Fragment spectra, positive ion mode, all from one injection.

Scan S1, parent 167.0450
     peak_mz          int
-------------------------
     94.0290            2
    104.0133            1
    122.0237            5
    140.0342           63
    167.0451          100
[M+H]+ of C7H6N2O3; best candidate, uncertain: 6-carbamoylpyridine-2-carboxylic acid, NC(=O)c1cccc(C(=O)O)n1. Retention 4.3 min.
Assigned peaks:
167.0451: C7H7N2O3+ precursor
140.0342: C6H6NO3+ loss of HCN
122.0237: C6H4NO2+ loss of CH3NO
Structure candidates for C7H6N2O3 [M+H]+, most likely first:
0.55 6-carbamoylpyridine-2-carboxylic acid, NC(=O)c1cccc(C(=O)O)n1
0.45 not listed

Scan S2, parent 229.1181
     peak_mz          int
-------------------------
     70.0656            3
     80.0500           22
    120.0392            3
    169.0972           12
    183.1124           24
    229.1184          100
Ion C10H17N2O4+, likely [M+H]+ of C10H16N2O4; structure open. Retention 4.3 min.
Assigned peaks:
229.1184: C10H17N2O4+ precursor
169.0972: C8H13N2O2+ loss of C2H4O2
80.0500: C5H6N+ loss of C5H11NO4
70.0656: C4H8N+ loss of C6H9NO4

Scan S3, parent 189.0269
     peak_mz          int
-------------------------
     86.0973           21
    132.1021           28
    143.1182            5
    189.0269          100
Ion formula C7H6N2NaO3+; adduct and structure open. Another ion of the same compound would help confirm this. Retention 4.3 min.

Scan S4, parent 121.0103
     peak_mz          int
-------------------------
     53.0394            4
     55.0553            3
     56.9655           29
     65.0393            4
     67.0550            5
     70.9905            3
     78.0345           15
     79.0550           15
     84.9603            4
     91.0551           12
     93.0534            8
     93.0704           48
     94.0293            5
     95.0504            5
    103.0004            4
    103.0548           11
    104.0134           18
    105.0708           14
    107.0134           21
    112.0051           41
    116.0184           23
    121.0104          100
No confident formula. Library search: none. Retention 4.3 min.

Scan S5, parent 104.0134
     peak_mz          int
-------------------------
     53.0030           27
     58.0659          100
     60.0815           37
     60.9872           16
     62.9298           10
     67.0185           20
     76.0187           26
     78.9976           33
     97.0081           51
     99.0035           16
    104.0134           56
Neutral losses: CO to 76.0187. No confident formula. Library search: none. Retention 4.3 min.

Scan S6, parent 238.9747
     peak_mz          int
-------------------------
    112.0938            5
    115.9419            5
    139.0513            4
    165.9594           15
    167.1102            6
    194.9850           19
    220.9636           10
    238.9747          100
Likely inorganic or metal-containing ion. Retention 4.4 min.

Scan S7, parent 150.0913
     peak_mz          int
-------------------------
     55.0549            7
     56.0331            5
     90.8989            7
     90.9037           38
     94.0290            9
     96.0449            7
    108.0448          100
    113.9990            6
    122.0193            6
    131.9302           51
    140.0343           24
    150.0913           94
Best ion formula, uncertain: C9H12NO+. Retention 4.4 min.

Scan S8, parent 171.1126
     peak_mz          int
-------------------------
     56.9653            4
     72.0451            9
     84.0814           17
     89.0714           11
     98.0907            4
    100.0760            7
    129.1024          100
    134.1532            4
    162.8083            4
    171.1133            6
Ion C8H15N2O2+, likely [M+H]+ of C8H14N2O2; structure open. Retention 4.4 min.
Assigned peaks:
171.1133: C8H15N2O2+ precursor
129.1024: C6H13N2O+ loss of C2H2O
100.0760: C5H10NO+ loss of C3H5NO
89.0714: C3H9N2O+ loss of C5H6O
84.0814: C5H10N+ loss of C3H5NO2
72.0451: C3H6NO+ loss of C5H9NO

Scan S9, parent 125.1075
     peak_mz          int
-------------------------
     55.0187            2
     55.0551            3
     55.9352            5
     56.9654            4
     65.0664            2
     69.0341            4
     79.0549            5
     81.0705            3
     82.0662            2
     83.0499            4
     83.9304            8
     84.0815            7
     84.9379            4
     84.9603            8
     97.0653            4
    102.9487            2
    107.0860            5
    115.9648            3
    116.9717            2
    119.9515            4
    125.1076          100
Best ion formula, uncertain: C7H13N2+. May be an in-source fragment. Retention 4.5 min.

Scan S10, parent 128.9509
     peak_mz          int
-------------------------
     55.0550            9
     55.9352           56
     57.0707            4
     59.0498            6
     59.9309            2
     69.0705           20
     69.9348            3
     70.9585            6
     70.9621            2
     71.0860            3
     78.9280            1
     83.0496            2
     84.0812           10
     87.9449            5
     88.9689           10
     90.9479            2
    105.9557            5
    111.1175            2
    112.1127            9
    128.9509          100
No confident formula. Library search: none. Retention 4.5 min.

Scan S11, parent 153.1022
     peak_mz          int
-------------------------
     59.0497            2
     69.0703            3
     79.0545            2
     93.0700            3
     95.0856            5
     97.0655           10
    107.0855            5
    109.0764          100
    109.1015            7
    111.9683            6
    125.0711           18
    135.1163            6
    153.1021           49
Ion C8H13N2O+, likely [M+H]+ of C8H12N2O; structure open. Retention 4.5 min.
Assigned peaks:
153.1021: C8H13N2O+ precursor
125.0711: C6H9N2O+ loss of C2H4
109.0764: C6H9N2+ loss of C2H4O
97.0655: C6H9O+ loss of C2H4N2
95.0856: C7H11+ loss of CH2N2O

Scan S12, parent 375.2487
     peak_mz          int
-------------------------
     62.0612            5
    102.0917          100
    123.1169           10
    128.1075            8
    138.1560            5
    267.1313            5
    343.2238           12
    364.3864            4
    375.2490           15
Best ion formula, uncertain: C18H35N2O6+. Retention 4.5 min.
Assigned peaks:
375.2490: C18H35N2O6+ precursor
343.2238: C17H31N2O5+ loss of CH4O
128.1075: C7H14NO+
123.1169: C9H15+
102.0917: C5H12NO+
62.0612: C2H8NO+
Structure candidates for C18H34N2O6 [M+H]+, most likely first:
0.17 C=C(C)OCCN(C)CCC(=O)OCCOC(=O)CCN(C)CCOC
0.83 not listed

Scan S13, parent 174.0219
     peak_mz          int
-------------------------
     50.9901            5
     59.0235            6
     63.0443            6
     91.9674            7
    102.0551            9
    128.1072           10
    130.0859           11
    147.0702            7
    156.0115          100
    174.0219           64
Ion C6H8NO3S+, likely [M+H]+ of C6H7NO3S; structure open. Retention 4.5 min.
Assigned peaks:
174.0219: C6H8NO3S+ precursor
156.0115: C6H6NO2S+ loss of H2O
102.0551: C4H8NO2+ loss of C2OS
50.9901: H3OS+ loss of C6H5NO2
Structure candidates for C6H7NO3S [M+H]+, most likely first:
0.11 2-(3-methyl-4-oxo-1,3-thiazolidin-2-ylidene)acetic acid, CN1C(=O)CSC1=CC(=O)O
0.89 not listed

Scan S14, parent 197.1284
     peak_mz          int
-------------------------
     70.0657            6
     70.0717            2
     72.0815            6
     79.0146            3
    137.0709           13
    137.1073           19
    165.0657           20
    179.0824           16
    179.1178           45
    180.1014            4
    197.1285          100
Ion C10H17N2O2+, likely [M+H]+ of C10H16N2O2; structure open. Retention 4.5 min.
Assigned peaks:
197.1285: C10H17N2O2+ precursor
179.1178: C10H15N2O+ loss of H2O
137.1073: C8H13N2+ loss of C2H4O2
137.0709: C7H9N2O+ loss of C3H8O
72.0815: C4H10N+ loss of C6H7NO2
70.0657: C4H8N+ loss of C6H9NO2

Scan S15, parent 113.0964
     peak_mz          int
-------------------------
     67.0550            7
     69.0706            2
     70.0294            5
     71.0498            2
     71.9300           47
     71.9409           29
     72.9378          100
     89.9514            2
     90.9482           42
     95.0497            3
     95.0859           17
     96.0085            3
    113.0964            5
Best ion formula, uncertain: C7H13O+. Some main peaks are unassigned, so the spectrum may be mixed. Retention 4.5 min.

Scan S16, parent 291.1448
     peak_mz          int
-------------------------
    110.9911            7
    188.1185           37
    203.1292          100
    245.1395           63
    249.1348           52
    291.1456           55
Ion C14H19N4O3+, likely [M+H]+ of C14H18N4O3; structure open. Retention 4.5 min.
Assigned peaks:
291.1456: C14H19N4O3+ precursor
249.1348: C12H17N4O2+ loss of C2H2O
203.1292: C11H15N4+ loss of C3H4O3
188.1185: C11H14N3+ loss of C3H5NO3

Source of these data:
Source: Caenorhabditis elegans
Mass spectrometer: Q Exactive HF
Genotype: wild type (N2)
Method: MS2 acquisition: top5
Material: worm body (endo-metabolome)
Study: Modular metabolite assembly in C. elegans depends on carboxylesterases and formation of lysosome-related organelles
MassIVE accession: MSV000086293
